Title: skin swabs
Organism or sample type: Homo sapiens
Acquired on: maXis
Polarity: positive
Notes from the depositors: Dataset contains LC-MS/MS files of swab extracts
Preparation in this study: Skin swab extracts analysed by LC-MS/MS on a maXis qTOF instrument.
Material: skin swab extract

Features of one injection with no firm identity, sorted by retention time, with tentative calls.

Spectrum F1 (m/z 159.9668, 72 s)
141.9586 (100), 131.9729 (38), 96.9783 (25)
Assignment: Likely inorganic or metal-containing ion. A better scan would help confirm this. Estimated probability 0.72.

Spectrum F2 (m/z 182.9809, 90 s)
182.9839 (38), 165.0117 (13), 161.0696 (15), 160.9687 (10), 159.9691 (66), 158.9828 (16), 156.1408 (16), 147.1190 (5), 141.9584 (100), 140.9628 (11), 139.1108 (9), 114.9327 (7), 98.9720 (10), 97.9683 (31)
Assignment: Likely inorganic or metal-containing ion. Estimated probability 0.80.

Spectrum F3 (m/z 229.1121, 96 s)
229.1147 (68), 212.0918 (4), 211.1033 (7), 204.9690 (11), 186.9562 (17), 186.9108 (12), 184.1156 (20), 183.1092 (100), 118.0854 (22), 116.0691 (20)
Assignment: Fragments with one fitting formula: 116.0691 C5H10NO2+. No confident formula. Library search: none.

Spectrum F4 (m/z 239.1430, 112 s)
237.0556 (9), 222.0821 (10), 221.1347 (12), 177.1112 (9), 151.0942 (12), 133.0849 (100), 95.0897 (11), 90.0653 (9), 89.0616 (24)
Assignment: Ranked ion formulas (unconfirmed): C10H24O4P+ (score 0.10, explains 35%). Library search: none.

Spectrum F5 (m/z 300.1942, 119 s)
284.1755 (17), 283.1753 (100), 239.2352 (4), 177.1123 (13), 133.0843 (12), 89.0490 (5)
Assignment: Best ion formula, uncertain: C19H26NO2+. A better scan would help confirm this. Some main peaks are unassigned, so the spectrum may be mixed.

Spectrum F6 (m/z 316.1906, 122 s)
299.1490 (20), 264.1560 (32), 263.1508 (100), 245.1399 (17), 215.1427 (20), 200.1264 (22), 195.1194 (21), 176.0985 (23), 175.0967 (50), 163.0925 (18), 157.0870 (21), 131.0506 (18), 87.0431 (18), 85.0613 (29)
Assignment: Best ion formula, uncertain: C19H26NO3+. A better scan would help confirm this.

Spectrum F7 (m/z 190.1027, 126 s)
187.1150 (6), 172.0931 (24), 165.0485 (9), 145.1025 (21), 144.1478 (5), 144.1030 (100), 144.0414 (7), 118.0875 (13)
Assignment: Mass differences fit H2O to 172.0931. No confident formula. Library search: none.

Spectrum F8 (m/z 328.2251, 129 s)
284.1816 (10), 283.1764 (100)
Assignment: Ranked ion formulas (unconfirmed): C16H30N3O4+ (score 0.12, explains 70%). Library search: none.

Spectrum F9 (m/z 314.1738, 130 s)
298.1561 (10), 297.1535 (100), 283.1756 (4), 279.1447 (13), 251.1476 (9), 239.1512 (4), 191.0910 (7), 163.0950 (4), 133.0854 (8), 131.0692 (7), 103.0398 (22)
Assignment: Ion formula C19H24NO3+; adduct and structure open. A better scan would help confirm this. Some main peaks are unassigned, so the spectrum may be mixed.

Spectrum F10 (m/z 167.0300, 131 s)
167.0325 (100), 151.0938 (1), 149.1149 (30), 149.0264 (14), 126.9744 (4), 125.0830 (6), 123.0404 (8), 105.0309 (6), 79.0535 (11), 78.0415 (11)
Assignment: Best ion formula, uncertain: C6H8NaO4+.

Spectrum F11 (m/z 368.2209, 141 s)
368.2247 (100, C20H34NO3S+ (precursor)), 366.1858 (13), 354.2055 (22, C19H32NO3S+ (loss of CH2)), 351.2130 (12), 350.2218 (12), 264.1483 (18), 262.1652 (30, C16H24NS+), 218.1375 (59), 185.1373 (22, C11H21S+), 176.1170 (10), 175.0986 (13), 174.1071 (33), 132.0981 (17), 131.0922 (23)
Assignment: Best ion formula, uncertain: C20H34NO3S+. This ion alone may not settle the call. Estimated probability 0.55.

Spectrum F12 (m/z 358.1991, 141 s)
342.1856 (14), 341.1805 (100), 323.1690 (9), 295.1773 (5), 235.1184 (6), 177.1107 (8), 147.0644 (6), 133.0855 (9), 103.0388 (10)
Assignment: Best ion formula, uncertain: C21H28NO4+. A better scan would help confirm this. Some main peaks are unassigned, so the spectrum may be mixed.

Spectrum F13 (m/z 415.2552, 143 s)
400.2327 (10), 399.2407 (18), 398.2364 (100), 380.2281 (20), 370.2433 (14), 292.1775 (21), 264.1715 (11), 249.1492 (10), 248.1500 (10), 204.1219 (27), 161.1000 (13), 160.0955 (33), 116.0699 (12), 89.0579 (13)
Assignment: Best ion formula, uncertain: C18H39O10+. A better scan would help confirm this. Some main peaks are unassigned, so the spectrum may be mixed.

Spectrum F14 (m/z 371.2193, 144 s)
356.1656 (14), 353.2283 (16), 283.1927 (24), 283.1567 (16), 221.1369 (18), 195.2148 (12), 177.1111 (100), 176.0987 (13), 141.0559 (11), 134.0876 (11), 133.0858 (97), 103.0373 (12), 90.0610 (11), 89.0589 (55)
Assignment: Fragments with one fitting formula: 103.0373 C4H7O3+, 89.0589 C4H9O2+. No confident formula. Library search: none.

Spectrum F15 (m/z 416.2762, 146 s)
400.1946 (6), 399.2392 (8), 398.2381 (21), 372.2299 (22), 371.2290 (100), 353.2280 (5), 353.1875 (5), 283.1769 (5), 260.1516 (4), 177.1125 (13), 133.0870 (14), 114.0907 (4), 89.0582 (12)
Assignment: Fragments with one fitting formula: 89.0582 C4H9O2+. Ranked ion formulas (unconfirmed): C20H38N3O6+ (score 0.09, explains 72%). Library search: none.

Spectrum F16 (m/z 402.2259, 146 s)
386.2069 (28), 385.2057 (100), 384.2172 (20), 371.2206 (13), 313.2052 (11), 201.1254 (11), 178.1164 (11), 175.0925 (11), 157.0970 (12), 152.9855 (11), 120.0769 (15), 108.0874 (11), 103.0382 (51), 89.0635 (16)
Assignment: Mass differences fit H2O to 384.2172. Fragments with one fitting formula: 103.0382 C4H7O3+. No confident formula. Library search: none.

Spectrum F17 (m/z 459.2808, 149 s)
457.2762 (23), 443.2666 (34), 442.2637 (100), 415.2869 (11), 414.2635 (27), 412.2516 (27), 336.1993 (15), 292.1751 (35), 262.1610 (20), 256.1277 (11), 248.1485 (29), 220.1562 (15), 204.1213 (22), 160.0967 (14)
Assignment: Best ion formula, uncertain: C20H43O11+. A better scan would help confirm this. Some main peaks are unassigned, so the spectrum may be mixed.

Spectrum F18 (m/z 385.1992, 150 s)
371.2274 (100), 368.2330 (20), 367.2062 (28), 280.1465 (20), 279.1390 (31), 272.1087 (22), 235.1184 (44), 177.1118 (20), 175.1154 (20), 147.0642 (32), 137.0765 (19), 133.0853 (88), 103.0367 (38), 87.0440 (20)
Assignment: Fragments with one fitting formula: 87.0440 C4H7O2+. No confident formula. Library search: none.

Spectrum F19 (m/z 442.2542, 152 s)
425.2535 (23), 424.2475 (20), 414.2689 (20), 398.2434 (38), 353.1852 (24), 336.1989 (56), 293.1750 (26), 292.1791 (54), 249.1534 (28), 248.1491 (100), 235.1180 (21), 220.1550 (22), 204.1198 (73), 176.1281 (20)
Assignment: No confident formula. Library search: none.

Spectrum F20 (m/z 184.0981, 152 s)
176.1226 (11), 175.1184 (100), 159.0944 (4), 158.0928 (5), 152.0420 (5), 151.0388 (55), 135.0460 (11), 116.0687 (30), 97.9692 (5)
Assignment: Best ion formula, uncertain: C9H14NO3+. A better scan would help confirm this. Some main peaks are unassigned, so the spectrum may be mixed.

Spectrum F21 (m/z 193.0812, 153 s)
177.1774 (4), 175.9082 (10), 151.0776 (10), 151.0372 (100, C6H8NaO3+ (loss of C3H6)), 135.0457 (19), 77.0362 (9)
Assignment: Best ion formula, uncertain: C9H14NaO3+. This ion alone may not settle the call. Estimated probability 0.60.

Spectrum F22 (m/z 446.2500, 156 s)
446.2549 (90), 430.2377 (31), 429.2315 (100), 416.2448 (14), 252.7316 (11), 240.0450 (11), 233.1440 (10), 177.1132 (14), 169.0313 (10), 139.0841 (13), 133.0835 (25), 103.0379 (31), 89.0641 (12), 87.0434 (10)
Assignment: Fragments with one fitting formula: 103.0379 C4H7O3+, 87.0434 C4H7O2+. No confident formula. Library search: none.

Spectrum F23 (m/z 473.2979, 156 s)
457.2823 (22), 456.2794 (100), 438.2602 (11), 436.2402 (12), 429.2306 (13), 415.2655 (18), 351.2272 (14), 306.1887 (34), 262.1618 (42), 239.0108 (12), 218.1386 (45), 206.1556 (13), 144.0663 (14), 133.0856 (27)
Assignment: Mass differences fit H2O + NH3 to 438.2602. No confident formula. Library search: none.

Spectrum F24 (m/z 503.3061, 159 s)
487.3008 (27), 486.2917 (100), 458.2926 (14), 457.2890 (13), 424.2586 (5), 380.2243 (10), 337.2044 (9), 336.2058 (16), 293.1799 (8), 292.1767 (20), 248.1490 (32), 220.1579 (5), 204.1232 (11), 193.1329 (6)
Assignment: Best ion formula, uncertain: C22H47O12+. A better scan would help confirm this. Some main peaks are unassigned, so the spectrum may be mixed.

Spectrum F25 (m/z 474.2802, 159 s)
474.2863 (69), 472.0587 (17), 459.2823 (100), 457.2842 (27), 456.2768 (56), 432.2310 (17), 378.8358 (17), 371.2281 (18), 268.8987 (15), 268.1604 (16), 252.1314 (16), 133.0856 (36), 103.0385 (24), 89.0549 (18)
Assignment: Mass differences fit C3H6 to 432.2310. Fragments with one fitting formula: 103.0385 C4H7O3+. No confident formula. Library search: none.

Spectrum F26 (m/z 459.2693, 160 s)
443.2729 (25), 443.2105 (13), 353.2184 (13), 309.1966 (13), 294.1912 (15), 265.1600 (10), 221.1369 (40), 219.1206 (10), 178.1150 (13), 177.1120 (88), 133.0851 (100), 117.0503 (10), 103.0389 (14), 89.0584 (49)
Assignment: Ranked ion formulas (unconfirmed): C22H39N2O8+ (score 0.61, explains 88%). Top candidate: [M+H]+ of C22H38N2O8. Assuming C22H39N2O8+: peaks explained: 353.2184 C16H33O8+, 309.1966 C20H25N2O+, 294.1912 C13H28NO6+, 265.1600 C19H21O+, 221.1369 C10H21O5+, 219.1206 C10H19O5+, 177.1120 C8H17O4+, 133.0851 C6H13O3+, 103.0389 C4H7O3+, 89.0584 C4H9O2+. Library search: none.

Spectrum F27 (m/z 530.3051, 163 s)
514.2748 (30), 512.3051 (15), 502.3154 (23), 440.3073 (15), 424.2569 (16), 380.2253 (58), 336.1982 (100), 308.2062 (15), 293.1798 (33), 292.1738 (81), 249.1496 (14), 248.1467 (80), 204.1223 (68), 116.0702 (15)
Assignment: Fragments with one fitting formula: 116.0702 C5H10NO2+. Ranked ion formulas (unconfirmed): C29H44N3O4S+ (score 0.09, explains 88%). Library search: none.

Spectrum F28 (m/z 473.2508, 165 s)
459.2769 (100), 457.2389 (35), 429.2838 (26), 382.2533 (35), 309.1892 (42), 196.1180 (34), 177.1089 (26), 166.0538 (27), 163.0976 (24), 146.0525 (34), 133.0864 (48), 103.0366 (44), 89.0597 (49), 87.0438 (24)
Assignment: Fragments with one fitting formula: 89.0597 C4H9O2+, 87.0438 C4H7O2+. No confident formula. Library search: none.

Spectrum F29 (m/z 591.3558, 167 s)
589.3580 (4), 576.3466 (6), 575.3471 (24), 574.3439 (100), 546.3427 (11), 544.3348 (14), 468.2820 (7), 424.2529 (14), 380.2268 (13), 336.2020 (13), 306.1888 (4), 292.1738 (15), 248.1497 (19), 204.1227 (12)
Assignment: Best ion formula, uncertain: C26H55O14+. A better scan would help confirm this. Some main peaks are unassigned, so the spectrum may be mixed.
